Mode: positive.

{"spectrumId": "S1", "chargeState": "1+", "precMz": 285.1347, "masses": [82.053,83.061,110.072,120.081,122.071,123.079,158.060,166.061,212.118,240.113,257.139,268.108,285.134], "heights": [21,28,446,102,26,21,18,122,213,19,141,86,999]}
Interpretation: [M+H]+ of C15H16N4O2; probably CYCLO(-HIS-PHE), O=C1NC(Cc2cnc[nH]2)C(=O)NC1Cc1ccccc1 or a near isomer. Class: Carboxylic acids and derivatives. Confidence 0.71. RT 87 s.
Peak assignments: 83.061 C4H7N2+; 110.072 C5H8N3+ loss of C10H9NO2; 120.081 C8H10N+ loss of C7H7N3O2; 122.071 C6H8N3+ loss of C9H9NO2; 158.060 C10H8NO+ loss of C5H9N3O; 166.061 C7H8N3O2+ loss of C8H9N; 212.118 C13H14N3+ loss of C2H3NO2; 240.113 C14H14N3O+ loss of CH3NO; 257.139 C14H17N4O+ loss of CO; 268.108 C15H14N3O2+ loss of NH3; 285.134 C15H17N4O2+ precursor
Ranked candidates: 0.71 CYCLO(-HIS-PHE), O=C1NC(Cc2cnc[nH]2)C(=O)NC1Cc1ccccc1 as [M+H]+; 0.09 Phe-his, NC(Cc1ccccc1)C(=O)NC(Cc1cnc[nH]1)C(=O)O as [M+H-H2O]+; 0.20 other

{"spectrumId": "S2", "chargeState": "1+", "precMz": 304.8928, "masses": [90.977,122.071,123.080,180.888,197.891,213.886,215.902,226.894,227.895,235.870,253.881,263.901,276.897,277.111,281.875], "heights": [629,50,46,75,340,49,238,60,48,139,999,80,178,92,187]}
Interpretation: Reads as inorganic or metal-containing ion. Confidence 0.80. RT 87 s.

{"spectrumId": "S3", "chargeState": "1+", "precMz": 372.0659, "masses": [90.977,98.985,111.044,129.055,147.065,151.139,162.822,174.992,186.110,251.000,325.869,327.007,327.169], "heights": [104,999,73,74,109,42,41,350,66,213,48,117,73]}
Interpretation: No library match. Tentative formulas, best first: C9H20NNaO11P+ (score 0.27, explains 74%). Precursor loses C2H7N to 327.007. RT 89 s.

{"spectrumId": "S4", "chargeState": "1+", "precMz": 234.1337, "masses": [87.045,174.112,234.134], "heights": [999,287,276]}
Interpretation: [M+H]+ of C10H19NO5; best candidate, uncertain: 2-[2-acetyloxyethyl(2-hydroxyethyl)amino]ethyl acetate, CC(=O)OCCN(CCO)CCOC(C)=O. Class: Carboxylic acids and derivatives. Confidence 0.64. RT 90 s.
Peak assignments: 87.045 C4H7O2+ loss of C6H13NO3; 174.112 C8H16NO3+ loss of C2H4O2; 234.134 C10H20NO5+ precursor
Ranked candidates for C10H19NO5 [M+H]+: 0.64 2-[2-acetyloxyethyl(2-hydroxyethyl)amino]ethyl acetate, CC(=O)OCCN(CCO)CCOC(C)=O; 0.36 other

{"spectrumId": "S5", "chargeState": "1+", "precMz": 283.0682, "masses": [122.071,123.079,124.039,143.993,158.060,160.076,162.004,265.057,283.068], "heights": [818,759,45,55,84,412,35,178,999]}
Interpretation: Ion formula probably C11H15N4OS2+. Confidence 0.58. RT 90 s.
Peak assignments: 122.071 C6H8N3+ loss of C5H7NOS2; 123.079 C6H9N3+•; 143.993 C5H6NS2+ loss of C6H9N3O; 158.060 C10H8NO+ loss of CH7N3S2; 160.076 C10H10NO+ loss of CH5N3S2; 162.004 C5H8NOS2+ loss of C6H7N3; 265.057 C11H13N4S2+ loss of H2O; 283.068 C11H15N4OS2+ precursor

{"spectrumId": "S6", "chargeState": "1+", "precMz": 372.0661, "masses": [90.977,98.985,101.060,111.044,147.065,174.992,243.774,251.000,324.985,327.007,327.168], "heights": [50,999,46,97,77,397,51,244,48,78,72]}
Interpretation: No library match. Tentative formulas, best first: C9H20NNaO11P+ (score 0.27, explains 77%). RT 94 s.

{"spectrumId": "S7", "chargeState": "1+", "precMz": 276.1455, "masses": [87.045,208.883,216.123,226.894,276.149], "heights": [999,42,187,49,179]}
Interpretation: [M+H]+ of C12H21NO6, probably 2-[bis(2-acetyloxyethyl)amino]ethyl acetate, CC(=O)OCCN(CCOC(C)=O)CCOC(C)=O. Class: Carboxylic acids and derivatives. Confidence 0.74. RT 94 s.
Peak assignments: 87.045 C4H7O2+ loss of C8H15NO4; 216.123 C10H18NO4+ loss of C2H4O2
Ranked candidates for C12H21NO6 [M+H]+: 0.74 2-[bis(2-acetyloxyethyl)amino]ethyl acetate, CC(=O)OCCN(CCOC(C)=O)CCOC(C)=O; 0.26 other

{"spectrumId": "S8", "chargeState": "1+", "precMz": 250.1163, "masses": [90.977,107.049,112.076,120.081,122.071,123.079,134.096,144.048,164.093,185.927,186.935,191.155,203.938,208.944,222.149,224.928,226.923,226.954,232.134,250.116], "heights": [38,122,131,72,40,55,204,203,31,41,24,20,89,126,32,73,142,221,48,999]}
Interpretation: The ion is C10H17N3NaO3+. This ion alone may not settle the call. RT 94 s.

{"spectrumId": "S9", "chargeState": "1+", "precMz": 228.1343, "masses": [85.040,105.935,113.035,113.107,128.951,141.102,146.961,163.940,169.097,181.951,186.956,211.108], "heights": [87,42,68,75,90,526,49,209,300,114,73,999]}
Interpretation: Likely formula C10H17N3O3 ([M+H]+, ion C10H18N3O3+). Confidence 0.87. RT 99 s.
Peak assignments: 85.040 C3H5N2O+ loss of C7H13NO2; 113.035 C4H5N2O2+ loss of C6H13NO; 113.107 C6H13N2+ loss of C4H5NO3; 141.102 C7H13N2O+ loss of C3H5NO2; 169.097 C8H13N2O2+ loss of C2H5NO; 211.108 C10H15N2O3+ loss of NH3
Ranked candidates for C10H17N3O3 [M+H]+: 0.39 Cordycedipeptide A, CCC(C)C1NC(=O)C(CC(N)=O)NC1=O; 0.20 CC(C)CC1NC(=O)C(CC(N)=O)NC1=O; 0.41 other

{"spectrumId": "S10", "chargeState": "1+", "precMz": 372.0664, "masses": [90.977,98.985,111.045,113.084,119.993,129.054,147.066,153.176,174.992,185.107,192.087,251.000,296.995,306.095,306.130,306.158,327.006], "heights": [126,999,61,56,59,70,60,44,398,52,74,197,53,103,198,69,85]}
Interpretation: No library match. Tentative formulas, best first: C16H16ClFNO6+ (score 0.19, explains 69%). Fragments with one fitting formula: 111.045 C6H7O2+. RT 99 s.

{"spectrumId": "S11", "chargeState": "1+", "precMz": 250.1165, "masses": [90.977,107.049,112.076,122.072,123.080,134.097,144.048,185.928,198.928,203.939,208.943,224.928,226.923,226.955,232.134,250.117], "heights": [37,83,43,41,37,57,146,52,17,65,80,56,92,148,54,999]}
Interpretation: The ion is C10H17N3NaO3+. This ion alone may not settle the call. RT 99 s.

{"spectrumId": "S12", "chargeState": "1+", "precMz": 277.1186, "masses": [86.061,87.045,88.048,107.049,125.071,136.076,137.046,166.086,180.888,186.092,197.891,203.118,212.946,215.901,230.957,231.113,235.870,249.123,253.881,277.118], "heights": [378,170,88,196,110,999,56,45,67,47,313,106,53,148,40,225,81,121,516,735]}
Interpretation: [M+H]+ of C14H16N2O4; a weak lead is cyclo(3-Hydroxy-Pro-Tyr), O=C1NC(Cc2ccc(O)cc2)C(=O)N2CC(O)CC12 or something close to it. Class: Carboxylic acids and derivatives. Confidence 0.61. RT 100 s.
Peak assignments: 86.061 C4H8NO+ loss of C10H9NO3; 87.045 C4H7O2+ loss of C10H10N2O2; 107.049 C7H7O+ loss of C7H10N2O3; 125.071 C6H9N2O+ loss of C8H8O3; 136.076 C8H10NO+ loss of C6H7NO3; 166.086 C9H12NO2+ loss of C5H5NO2; 186.092 C12H12NO+ loss of C2H5NO3; 203.118 C12H15N2O+ loss of C2H2O3; 231.113 C13H15N2O2+ loss of CH2O2; 249.123 C13H17N2O3+ loss of CO; 277.118 C14H17N2O4+ precursor
Ranked candidates for C14H16N2O4 [M+H]+: 0.61 cyclo(3-Hydroxy-Pro-Tyr), O=C1NC(Cc2ccc(O)cc2)C(=O)N2CC(O)CC12; 0.39 other

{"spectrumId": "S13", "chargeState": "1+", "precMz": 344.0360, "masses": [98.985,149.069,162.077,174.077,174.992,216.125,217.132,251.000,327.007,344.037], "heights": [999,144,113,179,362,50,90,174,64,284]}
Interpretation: Likely formula C9H18Cl3O4P ([M+NH4]+, ion C9H22Cl3NO4P+). RT 100 s.

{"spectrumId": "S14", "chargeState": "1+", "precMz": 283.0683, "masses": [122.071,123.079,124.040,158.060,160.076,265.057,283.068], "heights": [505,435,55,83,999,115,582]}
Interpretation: Ion formula probably C11H15N4OS2+. Confidence 0.58. RT 101 s.
Peak assignments: 122.071 C6H8N3+ loss of C5H7NOS2; 123.079 C6H9N3+•; 158.060 C10H8NO+ loss of CH7N3S2; 160.076 C10H10NO+ loss of CH5N3S2; 265.057 C11H13N4S2+ loss of H2O; 283.068 C11H15N4OS2+ precursor

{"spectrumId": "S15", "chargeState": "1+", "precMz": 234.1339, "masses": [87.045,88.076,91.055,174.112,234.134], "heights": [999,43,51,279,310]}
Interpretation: [M+H]+ of C10H19NO5; best candidate, uncertain: 2-[2-acetyloxyethyl(2-hydroxyethyl)amino]ethyl acetate, CC(=O)OCCN(CCO)CCOC(C)=O. Class: Carboxylic acids and derivatives. Confidence 0.64. RT 102 s.
Peak assignments: 87.045 C4H7O2+ loss of C6H13NO3; 88.076 C4H10NO+ loss of C6H10O4; 91.055 C7H7+ loss of C3H13NO5; 174.112 C8H16NO3+ loss of C2H4O2; 234.134 C10H20NO5+ precursor
Ranked candidates for C10H19NO5 [M+H]+: 0.64 2-[2-acetyloxyethyl(2-hydroxyethyl)amino]ethyl acetate, CC(=O)OCCN(CCO)CCOC(C)=O; 0.36 other

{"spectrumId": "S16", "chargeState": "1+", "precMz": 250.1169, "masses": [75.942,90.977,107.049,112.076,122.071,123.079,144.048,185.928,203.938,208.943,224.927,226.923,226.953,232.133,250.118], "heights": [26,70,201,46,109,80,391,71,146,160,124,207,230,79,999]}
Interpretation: The ion is C10H17N3NaO3+. This ion alone may not settle the call. RT 105 s.

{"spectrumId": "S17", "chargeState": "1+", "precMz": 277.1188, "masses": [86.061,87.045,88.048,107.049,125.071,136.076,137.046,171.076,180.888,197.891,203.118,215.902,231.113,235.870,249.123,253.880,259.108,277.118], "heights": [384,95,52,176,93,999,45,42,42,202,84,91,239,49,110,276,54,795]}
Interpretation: [M+H]+ of C14H16N2O4; a weak lead is cyclo(3-Hydroxy-Pro-Tyr), O=C1NC(Cc2ccc(O)cc2)C(=O)N2CC(O)CC12 or something close to it. Class: Carboxylic acids and derivatives. Confidence 0.62. RT 105 s.
Peak assignments: 86.061 C4H8NO+ loss of C10H9NO3; 87.045 C4H7O2+ loss of C10H10N2O2; 107.049 C7H7O+ loss of C7H10N2O3; 125.071 C6H9N2O+ loss of C8H8O3; 136.076 C8H10NO+ loss of C6H7NO3; 171.076 C7H11N2O3+ loss of C7H6O; 203.118 C12H15N2O+ loss of C2H2O3; 231.113 C13H15N2O2+ loss of CH2O2; 249.123 C13H17N2O3+ loss of CO; 259.108 C14H15N2O3+ loss of H2O; 277.118 C14H17N2O4+ precursor
Ranked candidates for C14H16N2O4 [M+H]+: 0.62 cyclo(3-Hydroxy-Pro-Tyr), O=C1NC(Cc2ccc(O)cc2)C(=O)N2CC(O)CC12; 0.38 other

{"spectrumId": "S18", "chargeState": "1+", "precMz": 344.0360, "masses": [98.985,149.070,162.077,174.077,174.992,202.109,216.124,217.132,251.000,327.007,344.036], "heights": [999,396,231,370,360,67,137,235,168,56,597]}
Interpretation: Ion formula probably C9H22Cl3NO4P+. This scan alone may not settle the call. RT 106 s.

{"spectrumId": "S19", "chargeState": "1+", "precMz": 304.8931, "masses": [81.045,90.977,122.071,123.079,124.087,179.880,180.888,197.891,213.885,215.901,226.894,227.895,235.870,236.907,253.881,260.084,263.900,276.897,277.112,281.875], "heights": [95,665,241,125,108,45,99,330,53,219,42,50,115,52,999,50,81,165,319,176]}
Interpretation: Reads as inorganic or metal-containing ion. Confidence 0.80. RT 106 s.

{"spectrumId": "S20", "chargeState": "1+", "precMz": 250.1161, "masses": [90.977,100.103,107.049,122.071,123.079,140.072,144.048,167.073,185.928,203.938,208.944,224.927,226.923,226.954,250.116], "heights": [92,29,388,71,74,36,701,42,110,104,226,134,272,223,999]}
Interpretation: Ion formula probably C10H17N3NaO3+. This ion alone may not settle the call. Much of the strong signal is not assigned to this ion. RT 111 s.

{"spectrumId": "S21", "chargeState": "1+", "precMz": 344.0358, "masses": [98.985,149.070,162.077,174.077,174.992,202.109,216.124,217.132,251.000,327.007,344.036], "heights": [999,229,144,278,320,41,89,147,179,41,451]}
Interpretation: Ion formula probably C9H22Cl3NO4P+. This scan alone may not settle the call. RT 111 s.

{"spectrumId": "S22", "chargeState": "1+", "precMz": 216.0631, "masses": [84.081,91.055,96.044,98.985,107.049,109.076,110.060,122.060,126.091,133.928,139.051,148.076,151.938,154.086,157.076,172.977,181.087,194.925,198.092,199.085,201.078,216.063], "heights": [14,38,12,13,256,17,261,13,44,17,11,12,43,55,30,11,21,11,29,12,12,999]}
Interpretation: [M+Na]+ of C10H11NO3; a weak lead is actarit, CC(=O)Nc1ccc(CC(=O)O)cc1 or something close to it. Class: Benzene and substituted derivatives. Confidence 0.52. RT 113 s.
Peak assignments: 91.055 C7H7+ loss of C3H4NNaO3; 96.044 C5H6NO+ loss of C5H5NaO2; 107.049 C7H7O+ loss of C3H4NNaO2; 110.060 C6H8NO+ loss of C4H3NaO2; 122.060 C7H8NO+ loss of C3H3NaO2; 148.076 C9H10NO+ loss of CHNaO2; 216.063 C10H11NNaO3+ precursor
Ranked candidates for C10H11NO3 [M+Na]+: 0.47 actarit, CC(=O)Nc1ccc(CC(=O)O)cc1; 0.53 other

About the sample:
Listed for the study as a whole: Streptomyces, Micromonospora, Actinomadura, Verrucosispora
Instrument: Q Exactive
Study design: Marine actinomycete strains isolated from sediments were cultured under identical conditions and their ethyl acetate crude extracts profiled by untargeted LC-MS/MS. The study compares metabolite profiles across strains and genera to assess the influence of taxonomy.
Strain: PTE-012
Extract: ethyl acetate
Material: bacterial culture crude extract
Method: Q Exactive, C18, positive mode
Medium: medium A1
Time: 7 days
Title: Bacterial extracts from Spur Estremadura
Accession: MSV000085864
